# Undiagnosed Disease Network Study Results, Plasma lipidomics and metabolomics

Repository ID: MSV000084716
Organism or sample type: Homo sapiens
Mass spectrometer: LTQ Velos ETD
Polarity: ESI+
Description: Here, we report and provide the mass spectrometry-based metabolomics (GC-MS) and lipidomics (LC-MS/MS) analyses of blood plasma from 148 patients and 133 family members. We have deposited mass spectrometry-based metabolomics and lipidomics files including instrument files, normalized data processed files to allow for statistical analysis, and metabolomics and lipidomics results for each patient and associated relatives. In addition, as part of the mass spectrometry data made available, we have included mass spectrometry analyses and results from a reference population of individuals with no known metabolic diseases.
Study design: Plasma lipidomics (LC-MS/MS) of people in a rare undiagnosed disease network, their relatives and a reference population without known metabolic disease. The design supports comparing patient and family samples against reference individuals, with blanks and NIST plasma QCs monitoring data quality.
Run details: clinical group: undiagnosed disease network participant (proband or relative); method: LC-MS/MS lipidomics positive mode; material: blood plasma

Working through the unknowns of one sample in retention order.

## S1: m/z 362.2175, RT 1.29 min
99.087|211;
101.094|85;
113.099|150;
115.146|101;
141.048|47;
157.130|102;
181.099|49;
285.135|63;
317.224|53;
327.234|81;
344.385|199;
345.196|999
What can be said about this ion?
Composition C17H32NO7+; not identified further. A better scan would help confirm this.

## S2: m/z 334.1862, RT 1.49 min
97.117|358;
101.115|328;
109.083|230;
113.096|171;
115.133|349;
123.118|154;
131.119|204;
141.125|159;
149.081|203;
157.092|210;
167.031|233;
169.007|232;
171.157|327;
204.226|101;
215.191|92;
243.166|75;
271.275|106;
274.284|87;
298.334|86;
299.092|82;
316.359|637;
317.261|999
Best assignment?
By mass alone: 131.119 C6H15N2O+, 113.096 C7H13O+.

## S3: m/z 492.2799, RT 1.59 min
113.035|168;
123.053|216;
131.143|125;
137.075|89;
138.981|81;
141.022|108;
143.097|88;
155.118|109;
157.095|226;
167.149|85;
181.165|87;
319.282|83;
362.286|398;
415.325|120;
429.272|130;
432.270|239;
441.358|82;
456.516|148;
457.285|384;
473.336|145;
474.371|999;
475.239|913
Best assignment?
By mass alone: 131.143 C8H19O+, 113.035 C4H5N2O2+.

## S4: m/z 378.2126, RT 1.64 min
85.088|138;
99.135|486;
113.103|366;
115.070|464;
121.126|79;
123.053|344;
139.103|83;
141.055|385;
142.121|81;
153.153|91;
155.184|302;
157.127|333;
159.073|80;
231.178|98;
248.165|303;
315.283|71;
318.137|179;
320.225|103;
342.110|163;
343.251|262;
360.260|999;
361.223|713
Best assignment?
By mass alone: 141.055 C7H9O3+.

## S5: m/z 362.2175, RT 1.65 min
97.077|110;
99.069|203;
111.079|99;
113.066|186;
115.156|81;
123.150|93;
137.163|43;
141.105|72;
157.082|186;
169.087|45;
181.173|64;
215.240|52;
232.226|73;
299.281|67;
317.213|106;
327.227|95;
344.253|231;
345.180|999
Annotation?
Composition C17H32NO7+; not identified further. A better scan would help confirm this.

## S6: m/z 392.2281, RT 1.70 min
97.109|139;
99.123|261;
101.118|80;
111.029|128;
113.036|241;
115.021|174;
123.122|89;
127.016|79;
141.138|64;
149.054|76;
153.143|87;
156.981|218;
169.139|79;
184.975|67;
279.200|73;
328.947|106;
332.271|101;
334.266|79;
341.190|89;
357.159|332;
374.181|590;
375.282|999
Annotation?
By mass alone: 141.138 C8H17N2+.

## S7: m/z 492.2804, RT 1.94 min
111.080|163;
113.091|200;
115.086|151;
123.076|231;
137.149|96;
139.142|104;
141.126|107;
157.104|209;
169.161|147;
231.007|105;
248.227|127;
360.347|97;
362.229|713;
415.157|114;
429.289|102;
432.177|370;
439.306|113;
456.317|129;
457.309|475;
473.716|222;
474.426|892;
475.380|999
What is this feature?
Composition C23H42NO10+; not identified further. A better scan would help confirm this. Much of the strong signal is not assigned to this ion.

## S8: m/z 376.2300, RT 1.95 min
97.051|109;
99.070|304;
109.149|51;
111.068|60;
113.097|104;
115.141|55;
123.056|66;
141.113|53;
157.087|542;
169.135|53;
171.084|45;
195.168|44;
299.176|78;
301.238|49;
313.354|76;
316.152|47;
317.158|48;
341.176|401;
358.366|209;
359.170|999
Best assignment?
By mass alone: 141.113 C6H13N4+, 123.056 C6H7N2O+, 97.051 C3H5N4+.

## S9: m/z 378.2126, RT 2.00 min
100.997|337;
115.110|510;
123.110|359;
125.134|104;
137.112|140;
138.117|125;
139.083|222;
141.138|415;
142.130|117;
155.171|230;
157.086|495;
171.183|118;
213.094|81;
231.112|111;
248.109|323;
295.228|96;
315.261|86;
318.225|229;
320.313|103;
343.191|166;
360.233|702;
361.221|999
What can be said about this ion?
By mass alone: 157.086 C8H13O3+, 141.138 C8H17N2+.

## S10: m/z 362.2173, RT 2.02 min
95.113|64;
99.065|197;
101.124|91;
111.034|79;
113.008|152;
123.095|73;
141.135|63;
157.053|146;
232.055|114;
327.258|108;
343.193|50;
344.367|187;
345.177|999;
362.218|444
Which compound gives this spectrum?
Composition C17H32NO7+; not identified further. A better scan would help confirm this.

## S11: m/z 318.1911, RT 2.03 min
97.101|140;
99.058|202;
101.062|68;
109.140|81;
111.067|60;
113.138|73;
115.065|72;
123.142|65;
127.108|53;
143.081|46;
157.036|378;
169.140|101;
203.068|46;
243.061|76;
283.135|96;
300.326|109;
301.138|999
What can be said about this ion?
Composition C15H28NO6+; not identified further. A better scan would help confirm this. Much of the strong signal is not assigned to this ion.

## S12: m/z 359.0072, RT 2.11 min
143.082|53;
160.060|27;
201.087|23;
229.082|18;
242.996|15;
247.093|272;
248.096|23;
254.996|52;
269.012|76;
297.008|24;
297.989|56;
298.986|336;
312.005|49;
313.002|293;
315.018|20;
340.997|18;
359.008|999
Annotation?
Precursor loses CH2O2 to 313.002, C2H4O2 to 298.986. By mass alone: 143.082 C6H11N2O2+.

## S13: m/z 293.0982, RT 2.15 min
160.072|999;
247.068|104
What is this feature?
Tentatively EDTA, O=C(O)CN(CCN(CC(=O)O)CC(=O)O)CC(=O)O or a related isomer (C10H16N2O8, [M+H]+). A better scan would help confirm this. Confidence 0.52.
Peak assignments: 247.068 = C9H13NO7+•
Structure candidates for C10H16N2O8 [M+H]+, most likely first: EDTA, O=C(O)CN(CCN(CC(=O)O)CC(=O)O)CC(=O)O (0.20); O=COCN(CCN(CC(=O)O)CC(=O)O)COC=O (0.06); not listed (0.74)

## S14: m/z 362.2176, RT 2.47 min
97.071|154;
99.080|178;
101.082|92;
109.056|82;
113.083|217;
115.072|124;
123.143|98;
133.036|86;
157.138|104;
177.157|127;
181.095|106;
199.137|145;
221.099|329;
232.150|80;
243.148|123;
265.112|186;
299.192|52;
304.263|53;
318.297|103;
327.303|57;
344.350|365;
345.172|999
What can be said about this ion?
Composition C17H32NO7+; not identified further. A better scan would help confirm this.

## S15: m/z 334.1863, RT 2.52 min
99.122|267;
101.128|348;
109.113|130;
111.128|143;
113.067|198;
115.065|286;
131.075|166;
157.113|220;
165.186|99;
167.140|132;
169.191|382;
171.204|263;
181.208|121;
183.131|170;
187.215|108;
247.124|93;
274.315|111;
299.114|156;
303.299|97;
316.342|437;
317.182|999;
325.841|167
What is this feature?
Composition C15H28NO7+; not identified further. A better scan would help confirm this.

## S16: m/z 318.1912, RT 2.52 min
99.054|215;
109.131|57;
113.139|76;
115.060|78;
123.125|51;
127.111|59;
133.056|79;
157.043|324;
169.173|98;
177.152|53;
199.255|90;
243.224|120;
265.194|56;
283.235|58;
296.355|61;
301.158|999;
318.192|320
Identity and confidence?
Tentative composition C15H28NO6+. A better scan would help confirm this. Much of the strong signal is not assigned to this ion.

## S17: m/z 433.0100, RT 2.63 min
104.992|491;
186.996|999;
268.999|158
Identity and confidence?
Reads as salt cluster ion (C10H15O10Na6+). Confidence 0.87.

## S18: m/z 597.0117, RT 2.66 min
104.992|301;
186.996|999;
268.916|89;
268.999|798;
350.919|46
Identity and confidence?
Reads as salt cluster ion (C14H21O14Na8+). Confidence 0.94.

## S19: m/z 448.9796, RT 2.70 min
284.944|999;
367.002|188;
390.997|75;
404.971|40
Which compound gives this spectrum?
Reads as inorganic or metal-containing ion. A better scan would help confirm this. Confidence 0.78.

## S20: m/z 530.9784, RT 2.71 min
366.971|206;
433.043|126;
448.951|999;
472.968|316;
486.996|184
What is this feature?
Reads as inorganic or metal-containing ion. A better scan would help confirm this. Confidence 0.77.

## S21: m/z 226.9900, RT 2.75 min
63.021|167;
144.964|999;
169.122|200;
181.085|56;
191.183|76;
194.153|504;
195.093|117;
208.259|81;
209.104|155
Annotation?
Reads as inorganic or metal-containing ion. A better scan would help confirm this. Confidence 0.78.

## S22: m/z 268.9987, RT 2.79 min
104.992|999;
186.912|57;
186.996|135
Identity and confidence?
Tentative composition C10H7Cl2N4O+. A better scan would help confirm this. Much of the strong signal is not assigned to this ion.
